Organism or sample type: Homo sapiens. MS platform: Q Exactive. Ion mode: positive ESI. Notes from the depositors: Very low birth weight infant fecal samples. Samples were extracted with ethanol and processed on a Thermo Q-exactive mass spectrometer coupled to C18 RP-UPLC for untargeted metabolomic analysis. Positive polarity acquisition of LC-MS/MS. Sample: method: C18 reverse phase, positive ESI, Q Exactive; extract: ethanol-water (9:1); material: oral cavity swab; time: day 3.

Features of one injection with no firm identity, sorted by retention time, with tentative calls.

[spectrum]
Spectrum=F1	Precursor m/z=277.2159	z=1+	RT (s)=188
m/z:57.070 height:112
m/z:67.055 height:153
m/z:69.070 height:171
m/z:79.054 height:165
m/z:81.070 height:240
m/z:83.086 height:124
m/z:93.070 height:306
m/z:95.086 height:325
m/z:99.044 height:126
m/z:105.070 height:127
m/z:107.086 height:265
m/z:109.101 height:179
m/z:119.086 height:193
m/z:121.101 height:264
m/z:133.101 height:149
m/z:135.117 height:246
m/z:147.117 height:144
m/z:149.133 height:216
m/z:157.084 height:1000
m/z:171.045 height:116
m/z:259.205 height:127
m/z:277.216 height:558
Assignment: Precursor loses H2O to 259.205. The ion is C18H29O2+. Class: Fatty Acyls. Estimated probability 1.00.

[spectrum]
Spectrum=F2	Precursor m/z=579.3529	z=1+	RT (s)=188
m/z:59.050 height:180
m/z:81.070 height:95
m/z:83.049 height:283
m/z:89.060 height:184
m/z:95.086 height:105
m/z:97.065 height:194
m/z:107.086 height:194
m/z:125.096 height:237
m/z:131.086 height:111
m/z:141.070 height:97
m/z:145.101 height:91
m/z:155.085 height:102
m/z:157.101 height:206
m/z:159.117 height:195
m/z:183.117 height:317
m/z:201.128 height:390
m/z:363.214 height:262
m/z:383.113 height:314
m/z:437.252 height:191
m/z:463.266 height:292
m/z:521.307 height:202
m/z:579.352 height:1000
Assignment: Best ion formula, uncertain: C32H51O9+. Another ion of the same compound would help confirm this. Estimated probability 0.78.

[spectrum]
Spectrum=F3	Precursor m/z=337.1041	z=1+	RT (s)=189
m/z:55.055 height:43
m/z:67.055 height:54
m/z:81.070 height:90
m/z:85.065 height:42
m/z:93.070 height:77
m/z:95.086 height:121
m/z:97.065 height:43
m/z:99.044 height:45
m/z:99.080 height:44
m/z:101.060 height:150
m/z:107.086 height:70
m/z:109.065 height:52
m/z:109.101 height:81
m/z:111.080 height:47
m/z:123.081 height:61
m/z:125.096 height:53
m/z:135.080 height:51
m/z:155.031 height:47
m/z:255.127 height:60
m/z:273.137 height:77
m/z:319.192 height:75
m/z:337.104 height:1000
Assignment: Best ion formula, uncertain: C15H22KO6+. This scan alone may not settle the call. Estimated probability 0.84.

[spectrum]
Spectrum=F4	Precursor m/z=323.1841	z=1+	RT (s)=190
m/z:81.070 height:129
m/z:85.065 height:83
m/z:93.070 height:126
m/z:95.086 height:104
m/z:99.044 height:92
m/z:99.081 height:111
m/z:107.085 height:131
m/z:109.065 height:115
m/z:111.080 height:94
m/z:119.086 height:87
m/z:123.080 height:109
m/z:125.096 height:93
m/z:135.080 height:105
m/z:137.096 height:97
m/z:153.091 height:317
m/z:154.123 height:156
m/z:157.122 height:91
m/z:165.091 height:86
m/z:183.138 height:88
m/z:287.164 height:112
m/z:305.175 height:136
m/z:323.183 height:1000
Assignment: Precursor loses H2O to 305.175, 2 H2O to 287.164. Low-mass fragments fit 154.123 C9H16NO+, 109.065 C7H9O+, 107.085 C8H11+, 93.070 C7H9+, 81.070 C6H9+.

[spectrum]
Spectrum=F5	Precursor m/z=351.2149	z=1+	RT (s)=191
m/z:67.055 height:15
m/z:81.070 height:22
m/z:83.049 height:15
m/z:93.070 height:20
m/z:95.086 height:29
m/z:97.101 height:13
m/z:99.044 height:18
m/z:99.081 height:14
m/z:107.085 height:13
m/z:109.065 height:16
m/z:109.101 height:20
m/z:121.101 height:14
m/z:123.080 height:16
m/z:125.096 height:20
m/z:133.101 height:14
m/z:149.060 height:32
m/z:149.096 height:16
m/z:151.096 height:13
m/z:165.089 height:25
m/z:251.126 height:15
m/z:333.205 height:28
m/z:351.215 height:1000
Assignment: Precursor loses H2O to 333.205. Best ion formula, uncertain: C18H32NaO5+. Estimated probability 0.56.

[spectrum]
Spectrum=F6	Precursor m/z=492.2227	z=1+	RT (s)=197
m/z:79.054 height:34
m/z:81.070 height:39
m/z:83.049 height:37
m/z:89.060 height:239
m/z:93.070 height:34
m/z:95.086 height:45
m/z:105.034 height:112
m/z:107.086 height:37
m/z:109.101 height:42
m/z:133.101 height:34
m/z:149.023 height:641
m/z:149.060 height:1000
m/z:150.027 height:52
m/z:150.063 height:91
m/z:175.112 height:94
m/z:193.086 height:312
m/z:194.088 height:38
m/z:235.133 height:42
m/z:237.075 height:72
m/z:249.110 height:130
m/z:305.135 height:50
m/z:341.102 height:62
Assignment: Likely formula C25H30O9 ([M+NH4]+, ion C25H34NO9+). Estimated probability 0.81.

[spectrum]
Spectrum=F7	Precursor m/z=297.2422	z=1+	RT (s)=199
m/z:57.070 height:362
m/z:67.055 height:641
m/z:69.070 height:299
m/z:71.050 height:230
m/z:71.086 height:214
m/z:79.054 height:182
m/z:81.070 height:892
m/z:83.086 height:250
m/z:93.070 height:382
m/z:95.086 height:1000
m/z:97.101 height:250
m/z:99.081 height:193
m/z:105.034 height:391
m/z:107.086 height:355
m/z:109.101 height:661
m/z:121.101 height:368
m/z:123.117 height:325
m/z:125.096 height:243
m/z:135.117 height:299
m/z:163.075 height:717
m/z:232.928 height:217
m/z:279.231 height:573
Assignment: Precursor loses H2O to 279.231. A weak lead: FA 18:1;O2, C18H34O4, [M+H-H2O]+. Estimated probability 0.53.

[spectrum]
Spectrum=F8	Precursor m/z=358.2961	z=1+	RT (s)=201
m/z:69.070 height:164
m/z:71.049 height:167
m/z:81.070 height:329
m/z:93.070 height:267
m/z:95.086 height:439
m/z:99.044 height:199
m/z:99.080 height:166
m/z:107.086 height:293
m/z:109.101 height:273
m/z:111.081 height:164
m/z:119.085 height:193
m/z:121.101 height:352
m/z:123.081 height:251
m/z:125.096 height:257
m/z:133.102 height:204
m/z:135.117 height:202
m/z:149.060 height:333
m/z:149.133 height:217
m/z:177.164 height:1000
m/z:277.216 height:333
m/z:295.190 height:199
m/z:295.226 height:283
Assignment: Likely formula C20H36O4 ([M+NH4]+, ion C20H40NO4+). Estimated probability 0.76.

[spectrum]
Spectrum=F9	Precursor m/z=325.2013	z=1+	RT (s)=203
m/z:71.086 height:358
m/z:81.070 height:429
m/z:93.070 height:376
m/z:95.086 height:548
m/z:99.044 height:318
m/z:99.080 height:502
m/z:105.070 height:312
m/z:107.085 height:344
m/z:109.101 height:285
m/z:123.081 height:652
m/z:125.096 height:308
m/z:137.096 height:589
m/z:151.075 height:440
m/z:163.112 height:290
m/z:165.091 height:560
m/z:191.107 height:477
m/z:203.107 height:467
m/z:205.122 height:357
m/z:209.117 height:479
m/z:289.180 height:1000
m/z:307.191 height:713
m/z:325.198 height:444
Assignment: Precursor loses H2O to 307.191, 2 H2O to 289.180. A weak lead: FA 18:4;O3, C18H28O5, [M+H]+. Estimated probability 0.55.

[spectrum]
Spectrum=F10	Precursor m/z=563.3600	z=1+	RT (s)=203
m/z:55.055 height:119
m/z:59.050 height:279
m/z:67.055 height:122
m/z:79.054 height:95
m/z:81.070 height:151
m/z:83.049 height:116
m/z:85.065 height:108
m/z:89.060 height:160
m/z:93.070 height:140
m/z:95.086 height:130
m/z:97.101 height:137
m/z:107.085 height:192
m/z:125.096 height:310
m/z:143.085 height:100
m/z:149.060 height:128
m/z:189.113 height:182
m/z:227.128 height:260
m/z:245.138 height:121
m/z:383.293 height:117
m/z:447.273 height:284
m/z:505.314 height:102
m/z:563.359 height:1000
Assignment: Low-mass fragments fit 125.096 C8H13O+, 107.085 C8H11+, 89.060 C4H9O2+, 81.070 C6H9+, 59.050 C3H7O+. Ranked ion formulas (unconfirmed): C32H51O8+ 0.27.

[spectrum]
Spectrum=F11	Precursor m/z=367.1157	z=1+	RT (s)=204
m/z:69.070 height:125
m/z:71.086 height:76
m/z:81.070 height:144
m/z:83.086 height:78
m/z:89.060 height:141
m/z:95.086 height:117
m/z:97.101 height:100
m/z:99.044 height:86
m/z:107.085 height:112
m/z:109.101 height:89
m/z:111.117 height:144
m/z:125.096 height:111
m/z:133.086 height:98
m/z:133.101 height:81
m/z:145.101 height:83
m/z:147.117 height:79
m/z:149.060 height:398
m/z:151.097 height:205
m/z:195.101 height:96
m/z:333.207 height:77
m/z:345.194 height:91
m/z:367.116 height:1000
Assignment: Best ion formula, uncertain: C19H20NaO6+. This scan alone may not settle the call. Estimated probability 0.67.

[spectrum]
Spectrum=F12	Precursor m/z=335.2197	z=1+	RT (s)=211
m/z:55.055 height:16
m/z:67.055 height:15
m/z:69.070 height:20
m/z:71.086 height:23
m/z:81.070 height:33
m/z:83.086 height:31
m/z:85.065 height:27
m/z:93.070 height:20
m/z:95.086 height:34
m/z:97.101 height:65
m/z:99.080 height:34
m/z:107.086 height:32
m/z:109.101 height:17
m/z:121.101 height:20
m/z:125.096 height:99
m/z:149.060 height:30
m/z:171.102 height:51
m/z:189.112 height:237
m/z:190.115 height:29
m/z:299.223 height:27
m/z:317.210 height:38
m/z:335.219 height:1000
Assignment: Precursor loses H2O to 317.210. Low-mass fragments fit 171.102 C9H15O3+, 125.096 C8H13O+, 99.080 C6H11O+, 97.101 C7H13+, 95.086 C7H11+. Ranked ion formulas (unconfirmed): C18H32NaO4+ 0.27. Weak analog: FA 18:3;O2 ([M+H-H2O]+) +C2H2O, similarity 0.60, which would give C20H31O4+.

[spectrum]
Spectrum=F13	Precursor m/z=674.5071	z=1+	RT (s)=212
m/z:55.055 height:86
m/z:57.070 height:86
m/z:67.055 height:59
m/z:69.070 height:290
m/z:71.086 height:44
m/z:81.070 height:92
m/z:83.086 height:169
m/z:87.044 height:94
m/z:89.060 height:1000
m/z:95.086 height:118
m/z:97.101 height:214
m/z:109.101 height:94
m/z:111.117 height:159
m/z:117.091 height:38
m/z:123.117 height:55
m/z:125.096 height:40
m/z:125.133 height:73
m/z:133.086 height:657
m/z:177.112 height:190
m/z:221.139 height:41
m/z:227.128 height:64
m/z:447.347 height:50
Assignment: Tentatively CCCCCCCCCCCOCCOCCOCCOCCOCCOCCOCCOCCOCCOCCOCCO or a related isomer (C33H68O12, [M+NH4]+). Estimated probability 0.52.

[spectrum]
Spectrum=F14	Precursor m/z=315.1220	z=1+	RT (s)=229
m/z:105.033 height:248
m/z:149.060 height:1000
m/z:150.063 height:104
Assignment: Likely Diethylene glycol dibenzoate, O=C(OCCOCCOC(=O)c1ccccc1)c1ccccc1 (C18H18O5, [M+H]+). Estimated probability 0.84.
Possible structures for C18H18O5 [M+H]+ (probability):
  Diethylene glycol dibenzoate, O=C(OCCOCCOC(=O)c1ccccc1)c1ccccc1: 0.84
  not listed: 0.16

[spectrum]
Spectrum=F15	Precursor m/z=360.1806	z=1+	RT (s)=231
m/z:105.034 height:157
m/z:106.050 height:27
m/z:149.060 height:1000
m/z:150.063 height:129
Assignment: Best ion formula, uncertain: C20H26NO5+. Estimated probability 0.53.
